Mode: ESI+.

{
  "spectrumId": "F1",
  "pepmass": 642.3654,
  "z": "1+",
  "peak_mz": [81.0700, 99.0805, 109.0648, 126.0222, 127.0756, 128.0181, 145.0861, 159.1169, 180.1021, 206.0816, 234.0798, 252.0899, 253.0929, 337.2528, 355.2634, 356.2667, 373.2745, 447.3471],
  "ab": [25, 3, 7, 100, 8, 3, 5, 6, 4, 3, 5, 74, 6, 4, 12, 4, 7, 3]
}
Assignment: Tentative composition C33H56NO9S+. (p = 0.89). Eluted at 4.1 min.
Annotated peaks: 81.0700 C6H9+; 109.0648 C7H9O+; 126.0222 C2H8NO3S+; 127.0756 C7H11O2+; 145.0861 C7H13O3+; 159.1169 C12H15+; 234.0798 C9H16NO4S+; 252.0899 C9H18NO5S+; 355.2634 C24H35O2+; 373.2745 C24H37O3+

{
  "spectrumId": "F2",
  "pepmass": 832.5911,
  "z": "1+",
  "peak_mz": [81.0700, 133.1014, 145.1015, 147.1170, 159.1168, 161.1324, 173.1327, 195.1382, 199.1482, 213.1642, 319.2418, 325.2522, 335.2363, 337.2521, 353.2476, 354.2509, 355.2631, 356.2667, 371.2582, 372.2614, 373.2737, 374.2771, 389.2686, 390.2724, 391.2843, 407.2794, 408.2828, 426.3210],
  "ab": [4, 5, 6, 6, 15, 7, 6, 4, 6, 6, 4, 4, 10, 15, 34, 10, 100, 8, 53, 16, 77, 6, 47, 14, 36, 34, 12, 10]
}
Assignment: Low-mass fragments fit 173.1327 C13H17+, 161.1324 C12H17+, 159.1168 C12H15+, 147.1170 C11H15+, 145.1015 C11H13+, 133.1014 C10H13+. No formula scored well. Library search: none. Eluted at 4.1 min.

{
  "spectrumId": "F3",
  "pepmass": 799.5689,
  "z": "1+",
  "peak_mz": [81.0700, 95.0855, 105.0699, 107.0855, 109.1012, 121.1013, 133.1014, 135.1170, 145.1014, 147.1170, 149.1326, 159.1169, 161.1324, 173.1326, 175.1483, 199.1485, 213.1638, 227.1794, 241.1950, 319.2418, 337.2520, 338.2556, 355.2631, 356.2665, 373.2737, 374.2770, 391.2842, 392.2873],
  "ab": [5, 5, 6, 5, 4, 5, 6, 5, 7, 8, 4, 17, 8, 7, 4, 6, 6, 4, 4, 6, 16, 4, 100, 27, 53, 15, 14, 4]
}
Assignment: Low-mass fragments fit 173.1326 C13H17+, 161.1324 C12H17+, 159.1169 C12H15+, 147.1170 C11H15+, 145.1014 C11H13+, 135.1170 C10H15+, 133.1014 C10H13+, 105.0699 C8H9+, 95.0855 C7H11+, 81.0700 C6H9+. No formula scored well. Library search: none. Eluted at 4.2 min.

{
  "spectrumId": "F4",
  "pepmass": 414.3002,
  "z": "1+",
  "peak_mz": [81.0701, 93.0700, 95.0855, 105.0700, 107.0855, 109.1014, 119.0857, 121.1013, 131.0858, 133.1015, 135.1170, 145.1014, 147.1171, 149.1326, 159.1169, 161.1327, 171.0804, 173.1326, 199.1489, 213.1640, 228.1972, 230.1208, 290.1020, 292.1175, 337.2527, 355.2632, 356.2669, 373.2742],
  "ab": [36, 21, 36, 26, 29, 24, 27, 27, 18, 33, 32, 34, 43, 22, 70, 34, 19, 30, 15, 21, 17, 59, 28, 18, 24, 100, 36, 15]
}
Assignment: Tentatively Glycoursodeoxycholic acid, CC(CCC(=O)NCC(=O)O)C1CCC2C3C(O)CC4CC(O)CCC4(C)C3CCC12C or a related isomer (C26H43NO5, [M+H-2H2O]+). Likely class: Steroids and steroid derivatives. (p = 0.68). Eluted at 4.2 min.
Structure candidates, most likely first: Glycoursodeoxycholic acid, CC(CCC(=O)NCC(=O)O)C1CCC2C3C(O)CC4CC(O)CCC4(C)C3CCC12C as [M+H-2H2O]+ 0.20; Glycohyodeoxycholic acid, CC(CCC(=O)NCC(=O)O)C1CCC2C3CC(O)C4CC(O)CCC4(C)C3CCC12C as [M+H-2H2O]+ 0.08; CC(CCC(=O)O)C1CCC2C3C(O)CC4CC(OC(=O)CN)CCC4(C)C3CCC12C as [M+H-2H2O]+ 0.07; CC(CCC(=O)NCC(=O)O)C1CCC2C3CC=C4CC(O)CCC4(C)C3CCC12C as [M+H-H2O]+ 0.04; something else 0.61
Annotated peaks: 81.0701 C6H9+; 93.0700 C7H9+; 95.0855 C7H11+; 105.0700 C8H9+; 107.0855 C8H11+; 109.1014 C8H13+; 119.0857 C9H11+; 121.1013 C9H13+; 131.0858 C10H11+; 133.1015 C10H13+; 135.1170 C10H15+; 145.1014 C11H13+; 147.1171 C11H15+; 149.1326 C11H17+; 159.1169 C12H15+; 161.1327 C12H17+; 171.0804 C12H11O+; 173.1326 C13H17+; 199.1489 C15H19+; 213.1640 C16H21+; 228.1972 C13H26NO2+ loss of C13H14O; 337.2527 C24H33O+ loss of C2H7NO2; 355.2632 C24H35O2+ loss of C2H5NO; 373.2742 C24H37O3+ loss of C2H3N

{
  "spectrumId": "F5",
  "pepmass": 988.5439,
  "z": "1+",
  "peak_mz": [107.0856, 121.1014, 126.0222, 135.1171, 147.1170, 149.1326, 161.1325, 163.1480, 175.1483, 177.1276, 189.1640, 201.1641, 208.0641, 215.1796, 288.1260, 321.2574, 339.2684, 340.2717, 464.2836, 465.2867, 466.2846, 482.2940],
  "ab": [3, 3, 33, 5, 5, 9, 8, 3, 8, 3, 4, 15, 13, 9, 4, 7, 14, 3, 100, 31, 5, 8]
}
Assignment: Low-mass fragments fit 161.1325 C12H17+, 149.1326 C11H17+, 147.1170 C11H15+, 135.1171 C10H15+. No formula scored well. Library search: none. Eluted at 4.2 min.

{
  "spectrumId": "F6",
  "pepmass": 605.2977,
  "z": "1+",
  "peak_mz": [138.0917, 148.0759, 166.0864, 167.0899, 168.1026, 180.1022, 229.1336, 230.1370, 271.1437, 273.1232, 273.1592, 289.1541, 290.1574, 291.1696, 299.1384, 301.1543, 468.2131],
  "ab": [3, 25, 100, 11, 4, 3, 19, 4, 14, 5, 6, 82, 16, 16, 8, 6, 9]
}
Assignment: Likely formula C33H40N4O7 ([M+H]+, ion C33H41N4O7+). Likely class: Tetrapyrroles and derivatives. (p = 0.73). Eluted at 4.2 min.
Annotated peaks: 148.0759 C9H10NO+; 166.0864 C9H12NO2+; 229.1336 C14H17N2O+; 271.1437 C16H19N2O2+; 273.1232 C15H17N2O3+; 273.1592 C16H21N2O2+; 289.1541 C16H21N2O3+; 291.1696 C16H23N2O3+; 299.1384 C17H19N2O3+; 301.1543 C17H21N2O3+; 468.2131 C25H30N3O6+ loss of C8H11NO

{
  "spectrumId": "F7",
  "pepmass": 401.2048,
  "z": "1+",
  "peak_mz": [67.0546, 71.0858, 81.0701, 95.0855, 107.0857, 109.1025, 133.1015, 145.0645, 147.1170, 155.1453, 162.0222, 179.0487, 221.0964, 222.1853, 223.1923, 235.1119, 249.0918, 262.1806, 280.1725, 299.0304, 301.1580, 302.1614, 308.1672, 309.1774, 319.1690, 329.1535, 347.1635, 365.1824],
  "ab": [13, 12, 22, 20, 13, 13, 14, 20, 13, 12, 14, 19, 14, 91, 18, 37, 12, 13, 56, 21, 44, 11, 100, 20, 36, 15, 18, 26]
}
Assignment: Precursor loses 2 H2O to 365.1824. Low-mass fragments fit 147.1170 C11H15+, 133.1015 C10H13+, 107.0857 C8H11+, 95.0855 C7H11+, 81.0701 C6H9+, 71.0858 C5H11+, 67.0546 C5H7+. No formula scored well. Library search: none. Eluted at 4.2 min.

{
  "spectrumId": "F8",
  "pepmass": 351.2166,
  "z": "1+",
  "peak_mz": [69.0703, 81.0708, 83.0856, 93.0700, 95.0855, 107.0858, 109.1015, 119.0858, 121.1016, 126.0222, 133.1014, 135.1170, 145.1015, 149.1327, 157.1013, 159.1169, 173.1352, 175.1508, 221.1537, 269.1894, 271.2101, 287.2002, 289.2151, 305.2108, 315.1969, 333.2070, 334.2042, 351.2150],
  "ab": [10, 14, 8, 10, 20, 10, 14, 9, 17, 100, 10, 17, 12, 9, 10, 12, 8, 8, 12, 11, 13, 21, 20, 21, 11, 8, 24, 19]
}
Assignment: Composition C20H31O5+; not identified further. (p = 0.98). Eluted at 4.2 min.
Annotated peaks: 69.0703 C5H9+; 81.0708 C6H9+; 83.0856 C6H11+; 93.0700 C7H9+; 95.0855 C7H11+; 107.0858 C8H11+; 109.1015 C8H13+; 119.0858 C9H11+; 121.1016 C9H13+; 133.1014 C10H13+; 135.1170 C10H15+; 145.1015 C11H13+; 149.1327 C11H17+; 157.1013 C12H13+ loss of C8H18O5; 159.1169 C12H15+ loss of C8H16O5; 221.1537 C14H21O2+ loss of C6H10O3; 269.1894 C19H25O+ loss of CH6O4; 287.2002 C19H27O2+ loss of CH2O2 + H2O; 289.2151 C19H29O2+ loss of CH2O3; 305.2108 C19H29O3+ loss of CH2O2; 315.1969 C20H27O3+ loss of 2 H2O; 333.2070 C20H29O4+ loss of H2O; 351.2150 C20H31O5+ (precursor)

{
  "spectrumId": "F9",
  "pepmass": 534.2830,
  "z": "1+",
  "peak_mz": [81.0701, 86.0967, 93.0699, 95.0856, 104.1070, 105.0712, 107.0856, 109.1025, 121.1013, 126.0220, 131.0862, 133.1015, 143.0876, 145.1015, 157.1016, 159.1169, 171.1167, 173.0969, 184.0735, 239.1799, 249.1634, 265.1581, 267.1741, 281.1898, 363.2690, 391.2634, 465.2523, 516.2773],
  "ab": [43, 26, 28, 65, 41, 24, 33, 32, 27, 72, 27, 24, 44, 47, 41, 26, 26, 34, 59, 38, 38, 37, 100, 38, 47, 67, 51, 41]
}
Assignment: Low-mass fragments fit 171.1167 C13H15+, 159.1169 C12H15+, 157.1016 C12H13+, 145.1015 C11H13+, 133.1015 C10H13+, 131.0862 C10H11+, 121.1013 C9H13+, 107.0856 C8H11+, 104.1070 C5H14NO+, 95.0856 C7H11+, 93.0699 C7H9+, 86.0967 C5H12N+, 81.0701 C6H9+. Often a marker: 104.1070 (choline); isomers are possible. No formula scored well. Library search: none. Eluted at 4.2 min.

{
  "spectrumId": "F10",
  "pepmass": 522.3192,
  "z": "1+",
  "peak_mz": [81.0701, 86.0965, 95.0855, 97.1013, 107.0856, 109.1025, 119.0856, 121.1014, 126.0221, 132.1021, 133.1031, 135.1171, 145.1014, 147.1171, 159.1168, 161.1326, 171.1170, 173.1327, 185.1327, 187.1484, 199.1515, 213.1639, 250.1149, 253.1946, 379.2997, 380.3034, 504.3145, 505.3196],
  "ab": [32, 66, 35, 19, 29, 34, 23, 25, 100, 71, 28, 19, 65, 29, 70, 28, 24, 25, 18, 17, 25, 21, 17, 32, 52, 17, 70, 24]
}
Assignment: Low-mass fragments fit 173.1327 C13H17+, 171.1170 C13H15+, 161.1326 C12H17+, 159.1168 C12H15+, 147.1171 C11H15+, 145.1014 C11H13+, 135.1171 C10H15+, 121.1014 C9H13+, 119.0856 C9H11+, 107.0856 C8H11+, 97.1013 C7H13+, 95.0855 C7H11+, 86.0965 C5H12N+, 81.0701 C6H9+. Often a marker: 86.0965 (leucine or isoleucine immonium); isomers are possible. No formula scored well. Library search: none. Eluted at 4.2 min.

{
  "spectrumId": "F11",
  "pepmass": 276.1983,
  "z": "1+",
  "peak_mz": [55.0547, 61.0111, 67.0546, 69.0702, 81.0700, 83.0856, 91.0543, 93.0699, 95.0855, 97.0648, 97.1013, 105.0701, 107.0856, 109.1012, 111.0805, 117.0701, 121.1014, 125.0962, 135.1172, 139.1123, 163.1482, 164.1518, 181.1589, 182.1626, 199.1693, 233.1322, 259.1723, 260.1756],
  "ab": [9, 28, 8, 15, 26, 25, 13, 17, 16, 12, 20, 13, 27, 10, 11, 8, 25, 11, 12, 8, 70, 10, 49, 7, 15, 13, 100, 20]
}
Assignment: Tentative composition C14H30NO2S+. This scan alone may not settle the call. (p = 0.71). Eluted at 4.2 min.
Annotated peaks: 55.0547 C4H7+; 61.0111 C2H5S+; 67.0546 C5H7+; 69.0702 C5H9+; 81.0700 C6H9+ loss of C8H21NO2S; 83.0856 C6H11+ loss of C8H19NO2S; 91.0543 C7H7+ loss of C7H23NO2S; 93.0699 C7H9+ loss of C7H21NO2S; 95.0855 C7H11+ loss of C7H19NO2S; 97.0648 C6H9O+ loss of C8H21NOS; 97.1013 C7H13+ loss of C7H17NO2S; 105.0701 C8H9+ loss of C6H21NO2S; 107.0856 C8H11+ loss of C6H19NO2S; 109.1012 C8H13+ loss of C6H17NO2S; 111.0805 C7H11O+ loss of C7H19NOS; 117.0701 C9H9+ loss of C5H21NO2S; 121.1014 C9H13+ loss of C5H17NO2S; 125.0962 C8H13O+ loss of C6H17NOS; 135.1172 C10H15+ loss of C4H15NO2S; 139.1123 C9H15O+ loss of C5H15NOS; 163.1482 C12H19+ loss of C2H11NO2S; 181.1589 C12H21O+ loss of C2H9NOS; 199.1693 C12H23O2+ loss of C2H7NS; 259.1723 C14H27O2S+ loss of NH3

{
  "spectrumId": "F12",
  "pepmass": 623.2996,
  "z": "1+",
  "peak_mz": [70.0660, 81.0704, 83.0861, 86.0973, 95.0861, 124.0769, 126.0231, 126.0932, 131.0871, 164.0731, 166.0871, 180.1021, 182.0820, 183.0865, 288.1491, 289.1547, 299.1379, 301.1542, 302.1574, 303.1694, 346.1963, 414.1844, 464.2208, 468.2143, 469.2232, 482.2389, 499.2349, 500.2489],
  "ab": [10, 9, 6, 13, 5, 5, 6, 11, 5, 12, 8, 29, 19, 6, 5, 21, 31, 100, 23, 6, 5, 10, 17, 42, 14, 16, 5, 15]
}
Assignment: Low-mass fragments fit 86.0973 C5H12N+, 83.0861 C6H11+, 81.0704 C6H9+, 70.0660 C4H8N+. No formula scored well. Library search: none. Eluted at 4.2 min.

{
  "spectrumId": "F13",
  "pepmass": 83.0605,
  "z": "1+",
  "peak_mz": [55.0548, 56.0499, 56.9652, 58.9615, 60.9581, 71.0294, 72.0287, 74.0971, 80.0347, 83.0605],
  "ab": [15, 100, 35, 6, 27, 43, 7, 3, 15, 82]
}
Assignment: Composition C4H7N2+; not identified further. This scan alone may not settle the call. Eluted at 4.2 min.

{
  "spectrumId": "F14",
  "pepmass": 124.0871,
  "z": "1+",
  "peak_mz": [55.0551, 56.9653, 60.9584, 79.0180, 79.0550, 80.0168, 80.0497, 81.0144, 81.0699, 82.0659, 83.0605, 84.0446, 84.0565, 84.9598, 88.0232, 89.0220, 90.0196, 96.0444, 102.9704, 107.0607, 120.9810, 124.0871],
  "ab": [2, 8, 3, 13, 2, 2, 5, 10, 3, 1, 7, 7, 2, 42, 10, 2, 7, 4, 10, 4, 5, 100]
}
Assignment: Tentative composition C6H10N3+. Eluted at 4.2 min.

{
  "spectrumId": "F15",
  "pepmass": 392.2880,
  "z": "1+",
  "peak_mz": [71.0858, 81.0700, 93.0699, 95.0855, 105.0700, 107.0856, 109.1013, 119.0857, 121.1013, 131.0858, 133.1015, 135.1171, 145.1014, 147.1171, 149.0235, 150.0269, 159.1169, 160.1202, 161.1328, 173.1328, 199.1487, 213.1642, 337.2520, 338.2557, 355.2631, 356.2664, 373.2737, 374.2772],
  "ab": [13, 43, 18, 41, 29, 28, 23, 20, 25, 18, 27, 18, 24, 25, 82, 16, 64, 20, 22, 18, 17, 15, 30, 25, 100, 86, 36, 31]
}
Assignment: Likely formula C24H38O4 ([M+H]+, ion C24H39O4+). Likely class: Steroids and steroid derivatives. The selected precursor is its M+1 isotope peak. (p = 0.76). Eluted at 4.3 min.

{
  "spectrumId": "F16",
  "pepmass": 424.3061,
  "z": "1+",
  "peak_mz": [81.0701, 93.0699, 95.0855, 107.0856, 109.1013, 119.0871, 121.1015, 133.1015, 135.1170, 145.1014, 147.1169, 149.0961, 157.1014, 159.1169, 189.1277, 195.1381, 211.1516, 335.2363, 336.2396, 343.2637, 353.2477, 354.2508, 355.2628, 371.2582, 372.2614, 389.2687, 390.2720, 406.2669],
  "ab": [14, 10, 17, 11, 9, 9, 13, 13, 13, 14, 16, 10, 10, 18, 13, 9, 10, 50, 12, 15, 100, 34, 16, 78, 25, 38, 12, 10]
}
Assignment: [M+NH4]+ of C24H38O5; probably CC(CCC(=O)O)C1CCC2C3C(=O)C(O)C4CC(O)CCC4(C)C3CCC12C or a near isomer. Likely class: Steroids and steroid derivatives. (p = 0.74). Eluted at 4.3 min.
Structure candidates for C24H38O5 [M+NH4]+, most likely first: CC(CCC(=O)O)C1CCC2C3C(=O)C(O)C4CC(O)CCC4(C)C3CCC12C 0.14; something else 0.86
Annotated peaks: 81.0701 C6H9+; 93.0699 C7H9+; 95.0855 C7H11+; 107.0856 C8H11+; 109.1013 C8H13+; 121.1015 C9H13+; 133.1015 C10H13+; 135.1170 C10H15+; 145.1014 C11H13+; 147.1169 C11H15+; 149.0961 C10H13O+; 157.1014 C12H13+; 159.1169 C12H15+; 189.1277 C13H17O+; 195.1381 C12H19O2+; 335.2363 C24H31O+ loss of H11NO4; 343.2637 C23H35O2+ loss of CH7NO3; 353.2477 C24H33O2+ loss of H9NO3; 371.2582 C24H35O3+ loss of 2 H2O + NH3; 389.2687 C24H37O4+ loss of H2O + NH3

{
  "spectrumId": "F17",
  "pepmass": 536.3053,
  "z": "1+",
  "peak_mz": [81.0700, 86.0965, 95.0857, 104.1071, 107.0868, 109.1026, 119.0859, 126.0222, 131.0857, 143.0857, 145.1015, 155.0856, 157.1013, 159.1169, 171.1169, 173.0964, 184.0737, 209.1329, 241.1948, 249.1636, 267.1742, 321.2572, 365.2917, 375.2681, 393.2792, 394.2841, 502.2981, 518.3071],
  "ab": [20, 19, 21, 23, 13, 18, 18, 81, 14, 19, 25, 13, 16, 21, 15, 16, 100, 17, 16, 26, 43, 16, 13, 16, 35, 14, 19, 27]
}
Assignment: Low-mass fragments fit 171.1169 C13H15+, 159.1169 C12H15+, 157.1013 C12H13+, 155.0856 C12H11+, 145.1015 C11H13+, 143.0857 C11H11+, 131.0857 C10H11+, 119.0859 C9H11+, 104.1071 C5H14NO+, 95.0857 C7H11+, 86.0965 C5H12N+, 81.0700 C6H9+. Often a marker: 104.1071 (choline); isomers are possible. Formula candidates: C29H46NO6S+, score 0.12. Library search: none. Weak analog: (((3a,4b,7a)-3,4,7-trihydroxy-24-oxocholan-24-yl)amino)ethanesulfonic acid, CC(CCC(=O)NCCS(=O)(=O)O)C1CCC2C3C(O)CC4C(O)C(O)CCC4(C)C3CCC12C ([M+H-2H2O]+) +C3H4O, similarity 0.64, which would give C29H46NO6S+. Eluted at 4.3 min.

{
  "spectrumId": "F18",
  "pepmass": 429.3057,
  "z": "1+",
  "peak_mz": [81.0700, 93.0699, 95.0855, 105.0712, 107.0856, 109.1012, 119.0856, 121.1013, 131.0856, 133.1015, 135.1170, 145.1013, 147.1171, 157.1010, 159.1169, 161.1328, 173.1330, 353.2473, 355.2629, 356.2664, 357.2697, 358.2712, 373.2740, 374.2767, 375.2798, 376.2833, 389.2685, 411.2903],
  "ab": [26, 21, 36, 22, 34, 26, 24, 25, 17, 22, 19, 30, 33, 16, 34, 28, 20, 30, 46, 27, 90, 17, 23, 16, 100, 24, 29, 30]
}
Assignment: Low-mass fragments fit 173.1330 C13H17+, 161.1328 C12H17+, 159.1169 C12H15+, 157.1010 C12H13+, 147.1171 C11H15+, 145.1013 C11H13+, 135.1170 C10H15+, 133.1015 C10H13+, 131.0856 C10H11+, 121.1013 C9H13+, 119.0856 C9H11+, 109.1012 C8H13+, 107.0856 C8H11+, 95.0855 C7H11+, 93.0699 C7H9+, 81.0700 C6H9+. No formula scored well. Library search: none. Eluted at 4.3 min.

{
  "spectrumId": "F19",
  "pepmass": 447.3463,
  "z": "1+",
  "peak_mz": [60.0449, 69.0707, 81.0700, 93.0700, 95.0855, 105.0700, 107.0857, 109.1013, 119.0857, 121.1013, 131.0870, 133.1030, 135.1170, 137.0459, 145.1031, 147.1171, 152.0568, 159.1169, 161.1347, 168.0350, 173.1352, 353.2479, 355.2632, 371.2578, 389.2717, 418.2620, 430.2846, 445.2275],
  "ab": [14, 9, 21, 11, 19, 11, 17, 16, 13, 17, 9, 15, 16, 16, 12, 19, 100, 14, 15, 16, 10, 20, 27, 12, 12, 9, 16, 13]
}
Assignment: Tentative composition C28H47O4+. This scan alone may not settle the call. Some main peaks are unassigned, so the spectrum may be mixed. Eluted at 4.3 min.

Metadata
Source: Mus musculus
Instrument: Q-Exactive
Preparation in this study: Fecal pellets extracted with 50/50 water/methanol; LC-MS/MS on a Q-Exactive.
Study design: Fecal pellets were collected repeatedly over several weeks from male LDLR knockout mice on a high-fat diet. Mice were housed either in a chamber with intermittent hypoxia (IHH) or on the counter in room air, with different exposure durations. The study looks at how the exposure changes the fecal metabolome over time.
Setting: In chamber
Material: feces
Cage: 5
Time: collection 11
Extract: 50/50 water/methanol
Genotype: LDLR knockout
Latitude and longitude as deposited: 32.84 N, 117.26 W
Medium: high-fat diet
Treatment: intermittent hypoxia (IHH)
Dose: 6 weeks
Data set: Mouse Fecal Metabolites
Keywords: Mouse, Fecal, Feces
